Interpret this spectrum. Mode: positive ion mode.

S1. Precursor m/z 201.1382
Top, above 50% of base peak: m/z 201.139 [C13H17N2+ precursor]
Mid, 5-20%: m/z 159.117 [C12H15+ (loss of CH2N2)]
Low, below 5%: m/z 52.042 / 64.936 / 70.014 / 125.853
What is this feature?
Ion C13H17N2+, likely [M+H]+ of C13H16N2; structure open. Estimated probability 0.72. RT = 7.1 min.
Structure candidates for C13H16N2 [M+H]+, most likely first: C=NC=NC1=C(C)C=CCC=CC=CC1 (7%) | C=C1C=CC=CCC=NC=CN(C)C=C1 (5%) | CC1C=CC(C)C2C=CC=CC1N2C#N (4%) | something else (84%)

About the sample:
Organism: Rattus
MS platform: Q Exactive
Preparation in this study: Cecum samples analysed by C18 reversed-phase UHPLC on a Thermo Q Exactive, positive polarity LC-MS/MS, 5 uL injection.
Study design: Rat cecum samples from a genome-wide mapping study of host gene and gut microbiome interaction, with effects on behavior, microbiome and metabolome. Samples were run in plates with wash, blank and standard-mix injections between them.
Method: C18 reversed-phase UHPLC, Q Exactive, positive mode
Material: cecum
Data set: SEED - Rat Cecum
